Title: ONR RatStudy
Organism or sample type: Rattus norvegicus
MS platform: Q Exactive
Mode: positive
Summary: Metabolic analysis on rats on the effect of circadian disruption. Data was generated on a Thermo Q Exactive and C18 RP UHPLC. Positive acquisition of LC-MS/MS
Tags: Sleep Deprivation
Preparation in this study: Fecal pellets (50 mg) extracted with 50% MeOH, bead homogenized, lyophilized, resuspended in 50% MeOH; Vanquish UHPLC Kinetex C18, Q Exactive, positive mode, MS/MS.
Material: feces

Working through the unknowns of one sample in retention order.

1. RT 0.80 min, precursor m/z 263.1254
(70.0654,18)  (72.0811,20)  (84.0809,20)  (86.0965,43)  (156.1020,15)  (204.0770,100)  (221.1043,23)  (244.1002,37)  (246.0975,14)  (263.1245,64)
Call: Small ions: 86.0965 C5H12N+, 84.0809 C5H10N+, 72.0811 C4H10N+, 70.0654 C4H8N+. Commonly read as 86.0965 (leucine or isoleucine immonium), 84.0809 (lysine or pipecolate immonium), 70.0654 (proline immonium), though other structures fit.

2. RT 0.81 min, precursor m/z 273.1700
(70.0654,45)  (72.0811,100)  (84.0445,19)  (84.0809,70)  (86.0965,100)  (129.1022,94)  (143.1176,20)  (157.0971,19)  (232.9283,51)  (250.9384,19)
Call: Small ions: 86.0965 C5H12N+, 84.0809 C5H10N+, 84.0445 C4H6NO+, 72.0811 C4H10N+, 70.0654 C4H8N+. Commonly read as 86.0965 (leucine or isoleucine immonium), 84.0809 (lysine or pipecolate immonium), 84.0445 (glutamate or glutamine fragment), though other structures fit.

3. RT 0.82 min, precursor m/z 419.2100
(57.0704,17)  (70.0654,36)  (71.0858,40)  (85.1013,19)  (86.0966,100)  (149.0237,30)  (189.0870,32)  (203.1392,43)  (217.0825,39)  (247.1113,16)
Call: Small ions: 86.0966 C5H12N+, 85.1013 C6H13+, 71.0858 C5H11+, 70.0654 C4H8N+, 57.0704 C4H9+. Commonly read as 86.0966 (leucine or isoleucine immonium), 70.0654 (proline immonium), though other structures fit.

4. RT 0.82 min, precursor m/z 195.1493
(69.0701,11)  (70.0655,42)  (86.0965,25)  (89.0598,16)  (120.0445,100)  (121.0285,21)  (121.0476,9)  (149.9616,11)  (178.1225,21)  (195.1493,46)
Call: Likely formula C11H15NO ([M+NH4]+, ion C11H19N2O+).

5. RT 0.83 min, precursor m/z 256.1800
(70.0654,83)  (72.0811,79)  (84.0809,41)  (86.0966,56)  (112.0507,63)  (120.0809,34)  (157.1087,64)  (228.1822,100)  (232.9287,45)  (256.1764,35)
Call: Small ions: 120.0809 C8H10N+, 86.0966 C5H12N+, 84.0809 C5H10N+, 72.0811 C4H10N+, 70.0654 C4H8N+. Commonly read as 120.0809 (phenylalanine immonium), 86.0966 (leucine or isoleucine immonium), 84.0809 (lysine or pipecolate immonium), though other structures fit.

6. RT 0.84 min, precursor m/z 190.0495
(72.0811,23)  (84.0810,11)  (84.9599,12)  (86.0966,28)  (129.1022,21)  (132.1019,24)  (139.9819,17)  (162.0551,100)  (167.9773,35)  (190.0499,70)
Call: Ion formula probably C10H8NO3+.

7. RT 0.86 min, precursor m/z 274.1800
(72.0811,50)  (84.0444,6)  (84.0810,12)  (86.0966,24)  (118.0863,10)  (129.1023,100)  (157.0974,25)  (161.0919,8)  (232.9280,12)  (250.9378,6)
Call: Small ions: 118.0863 C5H12NO2+, 86.0966 C5H12N+, 84.0810 C5H10N+, 84.0444 C4H6NO+, 72.0811 C4H10N+. Commonly read as 86.0966 (leucine or isoleucine immonium), though other structures fit.

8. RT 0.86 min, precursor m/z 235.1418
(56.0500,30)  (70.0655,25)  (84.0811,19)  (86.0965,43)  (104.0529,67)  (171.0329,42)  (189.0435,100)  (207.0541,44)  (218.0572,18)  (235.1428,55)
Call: Small ions: 86.0965 C5H12N+, 84.0811 C5H10N+, 70.0655 C4H8N+, 56.0500 C3H6N+. Commonly read as 86.0965 (leucine or isoleucine immonium), 84.0811 (lysine or pipecolate immonium), 70.0655 (proline immonium), though other structures fit.

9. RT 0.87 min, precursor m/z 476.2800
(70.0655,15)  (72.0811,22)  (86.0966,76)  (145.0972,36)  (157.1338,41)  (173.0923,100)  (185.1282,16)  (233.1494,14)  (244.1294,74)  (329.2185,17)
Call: Small ions: 157.1338 C8H17N2O+, 145.0972 C6H13N2O2+, 86.0966 C5H12N+, 72.0811 C4H10N+, 70.0655 C4H8N+. Commonly read as 86.0966 (leucine or isoleucine immonium), 70.0655 (proline immonium), though other structures fit.

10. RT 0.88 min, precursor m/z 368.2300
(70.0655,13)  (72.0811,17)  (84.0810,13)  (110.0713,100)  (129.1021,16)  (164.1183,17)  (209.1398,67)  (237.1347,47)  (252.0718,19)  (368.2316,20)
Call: Likely formula C17H29N5O4 ([M+H]+, ion C17H30N5O4+). Estimated probability 0.97.
Structure candidates for C17H29N5O4 [M+H]+, most likely first: CCC(C)C(NC(=O)C(NC(=O)C(N)Cc1cnc[nH]1)C(C)C)C(=O)O (0.17); CC(C)CC(NC(=O)C(NC(=O)C(N)Cc1cnc[nH]1)C(C)C)C(=O)O (0.06); none of these (0.77)
Annotated peaks: 70.0655 C4H8N+; 72.0811 C4H10N+; 84.0810 C5H10N+; 110.0713 C5H8N3+; 129.1021 C6H13N2O+; 164.1183 C9H14N3+; 209.1398 C10H17N4O+ (C7H13NO3 lost); 237.1347 C11H17N4O2+ (C6H13NO2 lost); 368.2316 C17H30N5O4+ (precursor)

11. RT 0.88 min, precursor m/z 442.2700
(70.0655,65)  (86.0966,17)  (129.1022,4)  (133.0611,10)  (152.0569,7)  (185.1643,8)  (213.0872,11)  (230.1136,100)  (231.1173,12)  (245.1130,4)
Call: Ion formula probably C25H36N3O4+. This spectrum alone may not be enough to confirm it. Estimated probability 0.72.
Annotated peaks: 70.0655 C4H8N+; 86.0966 C5H12N+; 133.0611 C4H9N2O3+; 185.1643 C10H21N2O+; 213.0872 C9H13N2O4+; 230.1136 C9H16N3O4+

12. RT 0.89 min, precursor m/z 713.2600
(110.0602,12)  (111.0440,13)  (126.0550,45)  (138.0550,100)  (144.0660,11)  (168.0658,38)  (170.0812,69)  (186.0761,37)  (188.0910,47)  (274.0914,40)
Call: Ion formula probably C28H45N2O19+. Class: Organooxygen compounds. Estimated probability 0.77.
Annotated peaks: 110.0602 C6H8NO+; 111.0440 C6H7O2+; 126.0550 C6H8NO2+; 138.0550 C7H8NO2+; 144.0660 C6H10NO3+; 168.0658 C8H10NO3+; 170.0812 C8H12NO3+; 186.0761 C8H12NO4+; 188.0910 C8H14NO4+; 274.0914 C11H16NO7+

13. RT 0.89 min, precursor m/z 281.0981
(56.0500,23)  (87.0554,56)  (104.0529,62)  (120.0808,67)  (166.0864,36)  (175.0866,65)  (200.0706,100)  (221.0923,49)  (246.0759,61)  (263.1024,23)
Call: Ion formula probably C10H21N2O3S2+.

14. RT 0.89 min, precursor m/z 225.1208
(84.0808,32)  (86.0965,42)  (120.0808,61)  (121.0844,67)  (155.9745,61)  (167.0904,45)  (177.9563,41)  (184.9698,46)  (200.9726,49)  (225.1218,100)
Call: Ion formula C9H18N2NaO3+; adduct and structure open. This ion alone may not settle the call.

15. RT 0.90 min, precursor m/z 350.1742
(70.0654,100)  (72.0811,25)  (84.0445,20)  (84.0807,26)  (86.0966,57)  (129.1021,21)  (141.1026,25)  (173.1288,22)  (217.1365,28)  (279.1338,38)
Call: Small ions: 141.1026 C7H13N2O+, 86.0966 C5H12N+, 84.0807 C5H10N+, 84.0445 C4H6NO+, 72.0811 C4H10N+, 70.0654 C4H8N+. Commonly read as 86.0966 (leucine or isoleucine immonium), 84.0807 (lysine or pipecolate immonium), 84.0445 (glutamate or glutamine fragment), though other structures fit. Formula candidates: C14H28N3O5S+ 0.15.

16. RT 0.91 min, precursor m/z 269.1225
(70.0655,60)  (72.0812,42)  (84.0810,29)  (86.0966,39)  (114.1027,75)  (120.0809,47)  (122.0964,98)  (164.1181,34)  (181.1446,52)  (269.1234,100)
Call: Small ions: 164.1181 C9H14N3+, 86.0966 C5H12N+, 84.0810 C5H10N+, 72.0812 C4H10N+, 70.0655 C4H8N+. Commonly read as 86.0966 (leucine or isoleucine immonium), 84.0810 (lysine or pipecolate immonium), 70.0655 (proline immonium), though other structures fit.

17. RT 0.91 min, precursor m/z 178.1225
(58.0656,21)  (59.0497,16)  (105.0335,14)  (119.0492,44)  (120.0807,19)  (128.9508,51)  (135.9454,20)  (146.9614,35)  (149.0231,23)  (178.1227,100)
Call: Ion formula C11H16NO+; adduct and structure open.

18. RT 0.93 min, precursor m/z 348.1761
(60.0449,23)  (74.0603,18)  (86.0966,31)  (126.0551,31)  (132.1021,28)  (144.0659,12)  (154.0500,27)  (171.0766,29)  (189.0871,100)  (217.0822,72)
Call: [M+H]+ of C14H25N3O7; a weak lead is Ser-Glu-Ile, CCC(C)C(NC(=O)C(CCC(=O)O)NC(=O)C(N)CO)C(=O)O or something close to it. Class: Carboxylic acids and derivatives. Estimated probability 0.52.
Structure candidates for C14H25N3O7 [M+H]+, most likely first: Ser-Glu-Leu, CC(C)CC(NC(=O)C(CCC(=O)O)NC(=O)C(N)CO)C(=O)O (0.24); Ser-Glu-Ile, CCC(C)C(NC(=O)C(CCC(=O)O)NC(=O)C(N)CO)C(=O)O (0.07); none of these (0.69)
Annotated peaks: 60.0449 C2H6NO+; 74.0603 C3H8NO+; 86.0966 C5H12N+; 126.0551 C6H8NO2+; 132.1021 C6H14NO2+; 144.0659 C6H10NO3+; 154.0500 C7H8NO3+ (C7H18N2O4 lost); 171.0766 C7H11N2O3+ (C7H15NO4 lost); 189.0871 C7H13N2O4+ (C7H13NO3 lost); 217.0822 C8H13N2O5+ (C6H13NO2 lost)

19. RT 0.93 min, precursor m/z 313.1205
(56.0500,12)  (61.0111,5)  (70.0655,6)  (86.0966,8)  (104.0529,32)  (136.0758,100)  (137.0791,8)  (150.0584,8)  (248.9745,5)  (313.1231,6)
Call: Likely Methionyl-tyrosine, CSCCC(N)C(=O)NC(Cc1ccc(O)cc1)C(=O)O or a close isomer (C14H20N2O4S, [M+H]+). Estimated probability 0.73.
Structure candidates for C14H20N2O4S [M+H]+, most likely first: Methionyl-tyrosine, CSCCC(N)C(=O)NC(Cc1ccc(O)cc1)C(=O)O (0.73); Tyr-Met, CSCCC(NC(=O)C(N)Cc1ccc(O)cc1)C(=O)O (0.03); none of these (0.24)
Annotated peaks: 56.0500 C3H6N+; 61.0111 C2H5S+; 70.0655 C4H8N+; 86.0966 C5H12N+; 104.0529 C4H10NS+; 136.0758 C8H10NO+ (C6H11NO3S lost); 150.0584 C5H12NO2S+ (C9H9NO2 lost); 313.1231 C14H21N2O4S+ (precursor)

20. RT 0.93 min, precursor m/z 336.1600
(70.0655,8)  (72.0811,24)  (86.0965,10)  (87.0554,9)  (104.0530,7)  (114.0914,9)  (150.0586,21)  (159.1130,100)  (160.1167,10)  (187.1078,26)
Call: [M+H]+ of C13H25N3O5S; a weak lead is Ser-Val-Met, CSCCC(NC(=O)C(NC(=O)C(N)CO)C(C)C)C(=O)O or something close to it. Estimated probability 0.63.
Structure candidates for C13H25N3O5S [M+H]+, most likely first: Ser-Val-Met, CSCCC(NC(=O)C(NC(=O)C(N)CO)C(C)C)C(=O)O (0.63); none of these (0.37)
Annotated peaks: 70.0655 C4H8N+; 72.0811 C4H10N+; 86.0965 C5H12N+; 87.0554 C3H7N2O+; 104.0530 C4H10NS+; 114.0914 C6H12NO+; 150.0586 C5H12NO2S+ (C8H14N2O3 lost); 159.1130 C7H15N2O2+ (C6H11NO3S lost); 187.1078 C8H15N2O3+ (C5H11NO2S lost)

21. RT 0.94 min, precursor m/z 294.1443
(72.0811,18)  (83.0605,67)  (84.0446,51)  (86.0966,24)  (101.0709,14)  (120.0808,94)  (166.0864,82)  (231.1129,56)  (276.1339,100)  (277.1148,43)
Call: [M+H]+ of C14H19N3O4; a weak lead is Gln-Phe, NC(=O)CCC(N)C(=O)NC(Cc1ccccc1)C(=O)O or something close to it. Class: Carboxylic acids and derivatives. Estimated probability 0.67.
Structure candidates for C14H19N3O4 [M+H]+, most likely first: Gln-Phe, NC(=O)CCC(N)C(=O)NC(Cc1ccccc1)C(=O)O (0.67); none of these (0.33)
Annotated peaks: 72.0811 C4H10N+; 83.0605 C4H7N2+; 84.0446 C4H6NO+; 86.0966 C5H12N+; 101.0709 C4H9N2O+ (C10H11NO3 lost); 120.0808 C8H10N+ (C6H10N2O4 lost); 166.0864 C9H12NO2+ (C5H8N2O2 lost); 231.1129 C13H15N2O2+ (CH5NO2 lost); 276.1339 C14H18N3O3+ (H2O lost)

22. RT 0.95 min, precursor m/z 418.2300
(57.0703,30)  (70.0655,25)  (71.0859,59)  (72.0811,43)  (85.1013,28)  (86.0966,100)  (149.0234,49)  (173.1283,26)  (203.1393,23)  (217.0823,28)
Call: Small ions: 86.0966 C5H12N+, 85.1013 C6H13+, 72.0811 C4H10N+, 71.0859 C5H11+, 70.0655 C4H8N+, 57.0703 C4H9+. Commonly read as 86.0966 (leucine or isoleucine immonium), 70.0655 (proline immonium), though other structures fit.

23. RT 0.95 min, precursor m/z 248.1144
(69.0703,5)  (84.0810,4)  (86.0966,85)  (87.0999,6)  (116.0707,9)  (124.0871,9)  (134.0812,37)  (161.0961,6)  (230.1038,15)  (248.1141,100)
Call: Likely formula C11H13N5O2 ([M+H]+, ion C11H14N5O2+).

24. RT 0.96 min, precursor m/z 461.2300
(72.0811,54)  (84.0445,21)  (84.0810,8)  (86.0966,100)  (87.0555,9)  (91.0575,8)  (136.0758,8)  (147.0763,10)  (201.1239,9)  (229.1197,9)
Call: Small ions: 147.0763 C5H11N2O3+, 87.0555 C3H7N2O+, 86.0966 C5H12N+, 84.0810 C5H10N+, 84.0445 C4H6NO+, 72.0811 C4H10N+. Commonly read as 86.0966 (leucine or isoleucine immonium), 84.0445 (glutamate or glutamine fragment), though other structures fit. Formula candidates: C24H33N2O7+ 0.09.

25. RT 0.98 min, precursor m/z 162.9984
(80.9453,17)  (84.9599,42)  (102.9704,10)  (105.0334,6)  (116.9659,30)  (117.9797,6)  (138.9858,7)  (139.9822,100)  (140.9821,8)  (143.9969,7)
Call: Likely inorganic or metal-containing ion. This scan alone may not settle the call. Estimated probability 0.78.

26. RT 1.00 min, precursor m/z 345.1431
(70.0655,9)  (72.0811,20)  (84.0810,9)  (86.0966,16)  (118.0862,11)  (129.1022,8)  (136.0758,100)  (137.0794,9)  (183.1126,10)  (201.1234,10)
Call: Likely Tyr-Tyr, NC(Cc1ccc(O)cc1)C(=O)NC(Cc1ccc(O)cc1)C(=O)O or a close isomer (C18H20N2O5, [M+H]+). Class: Carboxylic acids and derivatives. Estimated probability 0.70.
Structure candidates for C18H20N2O5 [M+H]+, most likely first: Tyr-Tyr, NC(Cc1ccc(O)cc1)C(=O)NC(Cc1ccc(O)cc1)C(=O)O (0.70); none of these (0.30)
Annotated peaks: 70.0655 C4H8N+; 72.0811 C4H10N+; 84.0810 C5H10N+; 86.0966 C5H12N+; 118.0862 C5H12NO2+; 129.1022 C6H13N2O+; 136.0758 C8H10NO+; 183.1126 C9H15N2O2+ (C9H6O3 lost)

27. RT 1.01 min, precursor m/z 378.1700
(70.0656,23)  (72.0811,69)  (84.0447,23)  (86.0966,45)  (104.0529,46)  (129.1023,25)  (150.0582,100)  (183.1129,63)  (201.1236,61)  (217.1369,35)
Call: [M+H]+ of C15H27N3O6S; a weak lead is Glu-Val-Met, CSCCC(NC(=O)C(NC(=O)C(N)CCC(=O)O)C(C)C)C(=O)O or something close to it. Estimated probability 0.54.
Structure candidates for C15H27N3O6S [M+H]+, most likely first: Glu-Val-Met, CSCCC(NC(=O)C(NC(=O)C(N)CCC(=O)O)C(C)C)C(=O)O (0.54); none of these (0.46)
Annotated peaks: 70.0656 C4H8N+; 72.0811 C4H10N+; 84.0447 C4H6NO+; 86.0966 C5H12N+; 104.0529 C4H10NS+; 129.1023 C6H13N2O+; 150.0582 C5H12NO2S+; 183.1129 C9H15N2O2+ (C6H13NO4S lost); 201.1236 C9H17N2O3+ (C6H11NO3S lost); 217.1369 C10H21N2OS+ (C5H7NO5 lost)

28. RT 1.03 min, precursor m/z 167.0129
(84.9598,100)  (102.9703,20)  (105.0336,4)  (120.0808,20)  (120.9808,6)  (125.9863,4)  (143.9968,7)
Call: Probably not a sample metabolite as such: calcium adduct ion, CaC5H7N2O2+. Estimated probability 0.86.

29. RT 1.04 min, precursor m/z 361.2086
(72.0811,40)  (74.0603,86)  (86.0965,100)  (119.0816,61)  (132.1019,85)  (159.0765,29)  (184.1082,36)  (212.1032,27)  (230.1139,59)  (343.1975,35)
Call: [M+H]+ of C15H28N4O6; a weak lead is Gln-Thr-Leu, CC(C)CC(NC(=O)C(NC(=O)C(N)CCC(N)=O)C(C)O)C(=O)O or something close to it. Estimated probability 0.51.
Structure candidates for C15H28N4O6 [M+H]+, most likely first: Gln-Thr-Leu, CC(C)CC(NC(=O)C(NC(=O)C(N)CCC(N)=O)C(C)O)C(=O)O (0.30); Gln-Thr-Ile, CCC(C)C(NC(=O)C(NC(=O)C(N)CCC(N)=O)C(C)O)C(=O)O (0.11); none of these (0.59)
Annotated peaks: 72.0811 C4H10N+; 74.0603 C3H8NO+; 86.0965 C5H12N+; 119.0816 C4H11N2O2+; 132.1019 C6H14NO2+; 159.0765 C6H11N2O3+; 184.1082 C8H14N3O2+ (C7H15NO4 lost); 212.1032 C9H14N3O3+ (C6H15NO3 lost); 230.1139 C9H16N3O4+ (C6H13NO2 lost); 343.1975 C15H27N4O5+ (H2O lost)

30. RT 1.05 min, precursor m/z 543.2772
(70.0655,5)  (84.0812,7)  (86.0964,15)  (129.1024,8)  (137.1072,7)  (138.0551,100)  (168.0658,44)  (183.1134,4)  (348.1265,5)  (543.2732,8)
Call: Ion formula probably C23H39N6O9+. This spectrum alone may not be enough to confirm it. Estimated probability 0.65.
Annotated peaks: 70.0655 C4H8N+; 84.0812 C5H10N+; 86.0964 C5H12N+; 129.1024 C6H13N2O+; 137.1072 C8H13N2+; 138.0551 C7H8NO2+; 168.0658 C8H10NO3+; 543.2732 C23H39N6O9+ (precursor)

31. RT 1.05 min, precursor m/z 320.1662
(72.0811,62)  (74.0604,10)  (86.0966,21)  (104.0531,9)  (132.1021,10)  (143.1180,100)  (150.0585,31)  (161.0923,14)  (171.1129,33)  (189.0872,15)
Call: Small ions: 86.0966 C5H12N+, 74.0604 C3H8NO+, 72.0811 C4H10N+. Commonly read as 86.0966 (leucine or isoleucine immonium), though other structures fit.

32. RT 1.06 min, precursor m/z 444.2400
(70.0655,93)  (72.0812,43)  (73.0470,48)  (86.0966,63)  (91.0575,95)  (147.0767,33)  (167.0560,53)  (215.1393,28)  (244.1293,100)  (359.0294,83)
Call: Small ions: 86.0966 C5H12N+, 72.0812 C4H10N+, 70.0655 C4H8N+. Commonly read as 86.0966 (leucine or isoleucine immonium), 70.0655 (proline immonium), though other structures fit.

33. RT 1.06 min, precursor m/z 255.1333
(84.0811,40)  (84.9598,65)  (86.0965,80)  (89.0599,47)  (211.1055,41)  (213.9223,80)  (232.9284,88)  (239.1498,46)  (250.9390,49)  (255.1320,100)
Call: Likely formula C10H20N2O4 ([M+Na]+, ion C10H20N2NaO4+).

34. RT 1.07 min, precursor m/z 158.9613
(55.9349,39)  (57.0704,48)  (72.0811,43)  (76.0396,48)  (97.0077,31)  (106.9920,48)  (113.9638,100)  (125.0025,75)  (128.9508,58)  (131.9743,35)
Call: Likely inorganic or metal-containing ion. Estimated probability 0.80.
